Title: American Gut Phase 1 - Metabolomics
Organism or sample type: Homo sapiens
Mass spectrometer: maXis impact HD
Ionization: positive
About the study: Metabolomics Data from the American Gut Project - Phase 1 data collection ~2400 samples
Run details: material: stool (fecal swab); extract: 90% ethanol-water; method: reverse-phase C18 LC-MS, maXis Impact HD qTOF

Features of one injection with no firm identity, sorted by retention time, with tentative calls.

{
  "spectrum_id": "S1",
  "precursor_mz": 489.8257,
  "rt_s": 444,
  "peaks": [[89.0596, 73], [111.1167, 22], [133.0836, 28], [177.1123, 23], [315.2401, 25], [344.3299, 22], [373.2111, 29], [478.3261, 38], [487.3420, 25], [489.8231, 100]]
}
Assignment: Low-mass fragments fit 111.1167 C8H15+, 89.0596 C4H9O2+. Commonly read as 89.0596 (polyethylene glycol unit), though other structures fit.

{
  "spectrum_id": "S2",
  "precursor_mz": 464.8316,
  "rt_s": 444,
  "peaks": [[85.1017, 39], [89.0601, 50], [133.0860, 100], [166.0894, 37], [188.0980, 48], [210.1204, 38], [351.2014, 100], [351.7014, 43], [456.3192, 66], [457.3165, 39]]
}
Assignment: Low-mass fragments fit 89.0601 C4H9O2+, 85.1017 C6H13+. Commonly read as 89.0601 (polyethylene glycol unit), though other structures fit.

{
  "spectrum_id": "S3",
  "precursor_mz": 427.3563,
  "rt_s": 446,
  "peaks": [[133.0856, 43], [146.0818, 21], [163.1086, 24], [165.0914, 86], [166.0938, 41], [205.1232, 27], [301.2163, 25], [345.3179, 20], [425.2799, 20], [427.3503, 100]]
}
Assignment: C29H47O2+; most likely C29H46O2 as [M+H]+. No structure assigned.

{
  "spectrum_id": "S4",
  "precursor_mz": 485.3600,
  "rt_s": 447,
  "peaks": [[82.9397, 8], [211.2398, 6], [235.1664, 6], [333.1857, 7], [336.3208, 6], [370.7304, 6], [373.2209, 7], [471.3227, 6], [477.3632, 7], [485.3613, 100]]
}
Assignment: Tentative composition C31H49O4+. A better scan would help confirm this.

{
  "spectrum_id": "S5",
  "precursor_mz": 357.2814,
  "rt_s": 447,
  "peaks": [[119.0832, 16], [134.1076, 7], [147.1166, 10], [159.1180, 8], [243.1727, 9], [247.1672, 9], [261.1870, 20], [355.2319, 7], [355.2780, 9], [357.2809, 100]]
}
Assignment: Low-mass fragments fit 147.1166 C11H15+.

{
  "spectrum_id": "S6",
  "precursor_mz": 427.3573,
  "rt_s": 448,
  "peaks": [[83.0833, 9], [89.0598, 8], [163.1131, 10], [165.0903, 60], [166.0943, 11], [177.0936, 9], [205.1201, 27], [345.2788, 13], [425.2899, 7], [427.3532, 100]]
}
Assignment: Low-mass fragments fit 89.0598 C4H9O2+.

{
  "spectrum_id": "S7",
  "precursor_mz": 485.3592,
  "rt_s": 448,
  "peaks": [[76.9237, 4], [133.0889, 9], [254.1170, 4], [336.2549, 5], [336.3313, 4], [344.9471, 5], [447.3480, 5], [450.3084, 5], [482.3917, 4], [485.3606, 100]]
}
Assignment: Tentative composition C31H49O4+. A better scan would help confirm this.

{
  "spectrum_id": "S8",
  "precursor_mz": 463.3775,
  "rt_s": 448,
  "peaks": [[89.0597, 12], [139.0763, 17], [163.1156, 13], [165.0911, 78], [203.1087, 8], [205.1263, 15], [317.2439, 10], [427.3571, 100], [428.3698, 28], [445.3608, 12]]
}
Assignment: Tentative composition C29H51O4+. Estimated probability 0.83.
Peak assignments: m/z 139.0763 C8H11O2+; m/z 165.0911 C10H13O2+; m/z 427.3571 C29H47O2+ loss of 2 H2O

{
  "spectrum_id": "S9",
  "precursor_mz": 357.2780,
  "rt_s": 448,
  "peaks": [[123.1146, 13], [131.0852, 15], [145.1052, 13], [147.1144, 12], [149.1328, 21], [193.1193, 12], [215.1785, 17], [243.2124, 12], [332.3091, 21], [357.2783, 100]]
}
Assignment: The ion is C24H37O2+. A better scan would help confirm this.

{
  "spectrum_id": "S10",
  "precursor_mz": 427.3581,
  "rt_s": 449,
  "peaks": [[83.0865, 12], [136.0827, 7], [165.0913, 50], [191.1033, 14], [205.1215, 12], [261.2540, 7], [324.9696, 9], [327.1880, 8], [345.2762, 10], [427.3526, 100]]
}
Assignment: Low-mass fragments fit 83.0865 C6H11+. Ranked ion formulas (unconfirmed): C29H47O2+, score 0.10.

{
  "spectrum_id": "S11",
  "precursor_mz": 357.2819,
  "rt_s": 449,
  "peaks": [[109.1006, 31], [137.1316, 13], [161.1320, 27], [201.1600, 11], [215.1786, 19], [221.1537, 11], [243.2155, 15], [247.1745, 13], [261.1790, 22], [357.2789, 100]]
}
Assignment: Low-mass fragments fit 109.1006 C8H13+.

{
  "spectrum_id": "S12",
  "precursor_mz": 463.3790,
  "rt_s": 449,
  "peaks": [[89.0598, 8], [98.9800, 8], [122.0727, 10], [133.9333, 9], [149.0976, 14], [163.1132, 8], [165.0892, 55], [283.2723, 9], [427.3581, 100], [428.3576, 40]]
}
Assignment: The ion is C29H51O4+. Some main peaks are unassigned, so the spectrum may be mixed.

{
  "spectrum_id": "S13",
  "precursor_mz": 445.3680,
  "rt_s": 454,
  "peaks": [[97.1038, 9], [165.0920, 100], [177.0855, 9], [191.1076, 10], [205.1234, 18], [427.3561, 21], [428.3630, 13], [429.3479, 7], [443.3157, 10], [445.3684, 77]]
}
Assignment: C29H49O3+; most likely C29H48O3 as [M+H]+. No structure assigned. Class: Prenol lipids. Estimated probability 0.79.
Peak assignments: m/z 165.0920 C10H13O2+; m/z 191.1076 C12H15O2+; m/z 205.1234 C13H17O2+; m/z 427.3561 C29H47O2+ loss of H2O; m/z 428.3630 C29H48O2+•; m/z 445.3684 C29H49O3+ (precursor)

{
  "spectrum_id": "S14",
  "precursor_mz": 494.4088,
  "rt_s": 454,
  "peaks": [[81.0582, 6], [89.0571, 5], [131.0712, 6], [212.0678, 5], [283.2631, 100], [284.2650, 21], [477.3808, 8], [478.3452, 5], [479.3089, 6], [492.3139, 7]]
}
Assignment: The ion is C26H56NO7+. Some main peaks are unassigned, so the spectrum may be mixed.

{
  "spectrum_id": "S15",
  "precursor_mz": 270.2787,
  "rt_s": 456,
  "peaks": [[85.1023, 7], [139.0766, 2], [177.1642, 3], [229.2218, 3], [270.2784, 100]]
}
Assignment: Tentative composition C17H36NO+.

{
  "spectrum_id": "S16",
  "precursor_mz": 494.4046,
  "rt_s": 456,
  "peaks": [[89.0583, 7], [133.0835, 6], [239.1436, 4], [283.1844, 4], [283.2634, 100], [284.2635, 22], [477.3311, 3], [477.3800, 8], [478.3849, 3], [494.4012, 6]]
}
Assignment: The ion is C26H56NO7+. Some main peaks are unassigned, so the spectrum may be mixed.

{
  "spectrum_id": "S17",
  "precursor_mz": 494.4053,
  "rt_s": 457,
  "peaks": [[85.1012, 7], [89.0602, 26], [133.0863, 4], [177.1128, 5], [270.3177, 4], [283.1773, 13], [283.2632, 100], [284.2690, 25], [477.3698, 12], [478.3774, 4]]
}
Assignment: The ion is C26H56NO7+. Some main peaks are unassigned, so the spectrum may be mixed.

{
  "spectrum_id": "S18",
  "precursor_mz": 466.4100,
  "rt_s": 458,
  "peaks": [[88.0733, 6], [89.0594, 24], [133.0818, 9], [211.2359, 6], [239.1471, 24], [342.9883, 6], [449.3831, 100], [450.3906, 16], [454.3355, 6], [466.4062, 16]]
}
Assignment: Tentatively CCCCCCCCCCCCCCCOCCOCCOCCOCCOCCO or a related isomer (C25H52O6, [M+NH4]+). Class: Organooxygen compounds. A better scan would help confirm this. Estimated probability 0.53.
Chance of each structure for C25H52O6 [M+NH4]+: CCCCCCCCCCCCCCCOCCOCCOCCOCCOCCO, p=0.53; something else, p=0.47
Peak assignments: m/z 449.3831 C25H53O6+ loss of NH3; m/z 466.4062 C25H56NO6+ (precursor)

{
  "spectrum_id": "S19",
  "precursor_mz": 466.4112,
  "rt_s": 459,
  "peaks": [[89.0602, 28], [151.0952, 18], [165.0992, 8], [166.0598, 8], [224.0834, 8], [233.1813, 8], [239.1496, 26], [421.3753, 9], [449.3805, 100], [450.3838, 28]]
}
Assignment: Tentative composition C25H56NO6+. Another ion of the same compound would help confirm this.

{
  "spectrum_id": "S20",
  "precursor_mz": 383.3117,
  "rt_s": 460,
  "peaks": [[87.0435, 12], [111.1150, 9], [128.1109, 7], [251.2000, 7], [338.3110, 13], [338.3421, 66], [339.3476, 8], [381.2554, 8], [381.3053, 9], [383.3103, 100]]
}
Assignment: Low-mass fragments fit 87.0435 C4H7O2+.

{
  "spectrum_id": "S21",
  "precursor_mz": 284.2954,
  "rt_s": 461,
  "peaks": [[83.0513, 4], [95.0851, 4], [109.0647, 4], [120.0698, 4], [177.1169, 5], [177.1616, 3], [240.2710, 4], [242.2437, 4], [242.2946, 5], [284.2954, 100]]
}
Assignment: Tentative composition C18H38NO+.

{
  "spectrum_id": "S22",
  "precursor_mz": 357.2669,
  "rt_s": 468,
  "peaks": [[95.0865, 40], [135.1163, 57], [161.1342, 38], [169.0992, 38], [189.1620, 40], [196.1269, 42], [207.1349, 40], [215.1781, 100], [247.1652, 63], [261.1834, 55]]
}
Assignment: Low-mass fragments fit 135.1163 C10H15+, 95.0865 C7H11+.

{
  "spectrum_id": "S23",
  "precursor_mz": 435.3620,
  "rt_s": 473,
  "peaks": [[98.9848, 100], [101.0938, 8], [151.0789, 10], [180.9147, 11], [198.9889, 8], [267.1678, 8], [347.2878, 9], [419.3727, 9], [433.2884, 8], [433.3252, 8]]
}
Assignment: Tentatively Tris(2-ethylhexyl)phosphate, CCCCC(CC)COP(=O)(OCC(CC)CCCC)OCC(CC)CCCC or a related isomer (C24H51O4P, [M+H]+). Class: Organic phosphoric acids and derivatives. A better scan would help confirm this. Estimated probability 0.56.
Chance of each structure for C24H51O4P [M+H]+: Tris(2-ethylhexyl)phosphate, CCCCC(CC)COP(=O)(OCC(CC)CCCC)OCC(CC)CCCC, p=0.36; didodecyl hydrogen phosphate, CCCCCCCCCCCCOP(=O)(O)OCCCCCCCCCCCC, p=0.04; trioctyl phosphate, CCCCCCCCOP(=O)(OCCCCCCCC)OCCCCCCCC, p=0.04; something else, p=0.56
Peak assignments: m/z 98.9848 H4O4P+

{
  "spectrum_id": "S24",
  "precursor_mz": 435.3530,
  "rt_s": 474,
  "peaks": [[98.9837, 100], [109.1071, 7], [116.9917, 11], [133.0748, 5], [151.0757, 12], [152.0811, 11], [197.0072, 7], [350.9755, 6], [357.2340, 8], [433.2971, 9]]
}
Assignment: Tentatively 2-amino-6-(octadecanoylamino)hexanoic acid, CCCCCCCCCCCCCCCCCC(=O)NCCCCC(N)C(=O)O or a related isomer (C24H48N2O3, [M+Na]+). A better scan would help confirm this. Estimated probability 0.55.
Chance of each structure for C24H48N2O3 [M+Na]+: 2-amino-6-(octadecanoylamino)hexanoic acid, CCCCCCCCCCCCCCCCCC(=O)NCCCCC(N)C(=O)O, p=0.55; something else, p=0.45
Peak assignments: m/z 151.0757 C9H11O2+

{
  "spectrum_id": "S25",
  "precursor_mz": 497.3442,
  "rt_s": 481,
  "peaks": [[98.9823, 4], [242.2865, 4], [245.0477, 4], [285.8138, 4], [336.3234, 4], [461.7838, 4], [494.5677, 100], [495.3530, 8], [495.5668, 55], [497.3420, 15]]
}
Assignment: Tentative composition C28H49O7+. A better scan would help confirm this. Some main peaks are unassigned, so the spectrum may be mixed.

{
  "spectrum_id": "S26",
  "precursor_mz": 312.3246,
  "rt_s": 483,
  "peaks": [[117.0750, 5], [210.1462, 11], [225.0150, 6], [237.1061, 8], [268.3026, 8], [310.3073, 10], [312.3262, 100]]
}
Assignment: Tentative composition C20H42NO+. A better scan would help confirm this.

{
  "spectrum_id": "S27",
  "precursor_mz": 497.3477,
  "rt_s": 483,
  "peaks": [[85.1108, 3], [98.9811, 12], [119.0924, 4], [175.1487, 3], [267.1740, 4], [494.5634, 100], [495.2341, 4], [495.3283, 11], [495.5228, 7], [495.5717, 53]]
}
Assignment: Tentative composition C28H49O7+. A better scan would help confirm this. Some main peaks are unassigned, so the spectrum may be mixed.

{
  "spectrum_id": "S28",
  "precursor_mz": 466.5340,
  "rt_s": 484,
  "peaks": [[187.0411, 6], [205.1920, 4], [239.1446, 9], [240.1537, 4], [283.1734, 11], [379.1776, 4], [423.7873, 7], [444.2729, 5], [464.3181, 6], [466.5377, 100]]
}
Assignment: Tentative composition C32H68N+. A better scan would help confirm this.

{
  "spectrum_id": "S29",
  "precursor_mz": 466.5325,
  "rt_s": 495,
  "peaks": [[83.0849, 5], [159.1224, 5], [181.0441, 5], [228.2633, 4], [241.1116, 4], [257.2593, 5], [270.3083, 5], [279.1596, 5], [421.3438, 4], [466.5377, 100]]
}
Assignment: Tentative composition C32H68N+. A better scan would help confirm this.

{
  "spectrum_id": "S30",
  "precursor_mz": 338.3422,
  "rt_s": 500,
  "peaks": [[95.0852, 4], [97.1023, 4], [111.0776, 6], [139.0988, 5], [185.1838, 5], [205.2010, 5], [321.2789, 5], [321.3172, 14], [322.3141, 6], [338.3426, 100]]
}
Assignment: Probably FA 22:1 amide, C22H43NO, as [M+H]+.
